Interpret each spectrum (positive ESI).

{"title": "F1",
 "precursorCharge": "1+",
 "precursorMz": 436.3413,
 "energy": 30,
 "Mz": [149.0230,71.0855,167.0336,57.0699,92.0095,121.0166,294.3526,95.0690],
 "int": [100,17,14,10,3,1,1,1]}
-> Ion C26H46NO4+, likely [M+NH4]+ of C26H42O4; structure open. RT = 1104 s.
Peak formulas, by exact mass: 57.0699 C4H9+; 71.0855 C5H11+; 149.0230 C8H5O3+; 167.0336 C8H7O4+
Chance of each structure for C26H42O4 [M+NH4]+: Dinonyl phthalate, CCCCCCCCCOC(=O)c1ccccc1C(=O)OCCCCCCCCC, p=11%; Octyl decyl phthalate, CCCCCCCCCCOC(=O)c1ccccc1C(=O)OCCCCCCCC, p=5%; 1-O-heptyl 2-O-undecyl benzene-1,2-dicarboxylate, CCCCCCCCCCCOC(=O)c1ccccc1C(=O)OCCCCCCC, p=4%; bis(2-ethylheptyl) benzene-1,2-dicarboxylate, CCCCCC(CC)COC(=O)c1ccccc1C(=O)OCC(CC)CCCCC, p=3%; something else, p=77%

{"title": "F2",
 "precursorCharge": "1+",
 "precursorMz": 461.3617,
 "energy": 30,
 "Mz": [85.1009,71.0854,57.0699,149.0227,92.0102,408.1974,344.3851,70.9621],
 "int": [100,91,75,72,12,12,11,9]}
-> [M+H]+ of C29H48O4; a weak lead is CC(C)CCCCCCCCOC(=O)c1ccccc1C(=O)OCCCCCCCC(C)C or something close to it. RT = 1104 s.
Peak formulas, by exact mass: 57.0699 C4H9+; 71.0854 C5H11+; 85.1009 C6H13+; 149.0227 C8H5O3+
Chance of each structure for C29H48O4 [M+H]+: CC(C)CCCCCCCCOC(=O)c1ccccc1C(=O)OCCCCCCCC(C)C, p=16%; 1-O-decyl 2-O-undecyl benzene-1,2-dicarboxylate, CCCCCCCCCCCOC(=O)c1ccccc1C(=O)OCCCCCCCCCC, p=8%; CC(C)CCCCCCCCCCOC(=O)c1ccccc1C(=O)OCCCCCC(C)C, p=5%; 1-O-decyl 2-O-(9-methyldecyl) benzene-1,2-dicarboxylate, CCCCCCCCCCOC(=O)c1ccccc1C(=O)OCCCCCCCCC(C)C, p=4%; 2-O-(8-methylnonyl) 1-O-undecyl benzene-1,2-dicarboxylate, CCCCCCCCCCCOC(=O)c1ccccc1C(=O)OCCCCCCCC(C)C, p=3%; something else, p=64%

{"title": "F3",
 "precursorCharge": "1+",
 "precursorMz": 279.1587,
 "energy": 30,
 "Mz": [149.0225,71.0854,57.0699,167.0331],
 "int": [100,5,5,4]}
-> Tentatively MEHP, CCCCC(CC)COC(=O)c1ccccc1C(=O)O (C16H22O4, [M+H]+). RT = 1106 s.
Peak formulas, by exact mass: 57.0699 C4H9+; 71.0854 C5H11+; 149.0225 C8H5O3+
Chance of each structure for C16H22O4 [M+H]+: MEHP, CCCCC(CC)COC(=O)c1ccccc1C(=O)O, p=66%; Octyl hydrogen phthalate, CCCCCCCCOC(=O)c1ccccc1C(=O)O, p=4%; something else, p=30%

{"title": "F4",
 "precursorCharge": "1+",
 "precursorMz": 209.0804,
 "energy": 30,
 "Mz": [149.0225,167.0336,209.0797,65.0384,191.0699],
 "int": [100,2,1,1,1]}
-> Ion C11H13O4+, likely [M+H]+ of C11H12O4; structure open. Likely class: Benzene and substituted derivatives. RT = 1107 s.
Peak formulas, by exact mass: 149.0225 C8H5O3+ (loss of C3H8O); 209.0797 C11H13O4+ precursor
Chance of each structure for C11H12O4 [M+H]+: 2-propoxycarbonylbenzoic acid, CCCOC(=O)c1ccccc1C(=O)O, p=48%; propyl 5-formyl-2-hydroxybenzoate, CCCOC(=O)c1cc(C=O)ccc1O, p=3%; something else, p=49%

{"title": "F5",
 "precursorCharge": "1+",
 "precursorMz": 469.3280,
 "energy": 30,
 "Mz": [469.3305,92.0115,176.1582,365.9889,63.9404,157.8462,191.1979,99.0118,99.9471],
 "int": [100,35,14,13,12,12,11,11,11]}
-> Ion formula probably C28H46NaO4+. This ion alone may not settle the call. RT = 1108 s

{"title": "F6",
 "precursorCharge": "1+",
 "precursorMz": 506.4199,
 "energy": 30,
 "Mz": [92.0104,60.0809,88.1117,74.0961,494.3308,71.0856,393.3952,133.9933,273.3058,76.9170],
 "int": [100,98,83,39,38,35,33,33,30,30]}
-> Ion formula C31H56NO4+; adduct and structure open. This scan alone may not settle the call. RT = 1109 s.
Peak formulas, by exact mass: 71.0856 C5H11+

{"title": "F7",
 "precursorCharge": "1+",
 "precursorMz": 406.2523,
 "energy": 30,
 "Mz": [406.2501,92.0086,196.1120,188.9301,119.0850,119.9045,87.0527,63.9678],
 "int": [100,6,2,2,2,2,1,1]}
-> Ion formula probably C30H32N+. This scan alone may not settle the call. RT = 1110 s

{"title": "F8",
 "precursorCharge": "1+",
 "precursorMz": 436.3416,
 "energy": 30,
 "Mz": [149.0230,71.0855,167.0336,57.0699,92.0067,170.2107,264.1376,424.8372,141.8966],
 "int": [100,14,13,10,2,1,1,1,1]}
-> Ion C26H46NO4+, likely [M+NH4]+ of C26H42O4; structure open. RT = 1111 s.
Peak formulas, by exact mass: 57.0699 C4H9+; 71.0855 C5H11+; 149.0230 C8H5O3+; 167.0336 C8H7O4+
Chance of each structure for C26H42O4 [M+NH4]+: Dinonyl phthalate, CCCCCCCCCOC(=O)c1ccccc1C(=O)OCCCCCCCCC, p=11%; Octyl decyl phthalate, CCCCCCCCCCOC(=O)c1ccccc1C(=O)OCCCCCCCC, p=5%; 1-O-heptyl 2-O-undecyl benzene-1,2-dicarboxylate, CCCCCCCCCCCOC(=O)c1ccccc1C(=O)OCCCCCCC, p=4%; bis(2-ethylheptyl) benzene-1,2-dicarboxylate, CCCCCC(CC)COC(=O)c1ccccc1C(=O)OCC(CC)CCCCC, p=3%; something else, p=77%

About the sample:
Organism or sample type: Mus musculus
MS platform: Thermo Q Exactive Orbitrap
Sample metadata: time: 96 h; treatment: odd-chain fatty acid mix (FA 15:0, FA 17:0); genotype: wild type; material: differentiated adipocytes (cultured cells); strain: 3T3-L1; dose: 100 uM
Study: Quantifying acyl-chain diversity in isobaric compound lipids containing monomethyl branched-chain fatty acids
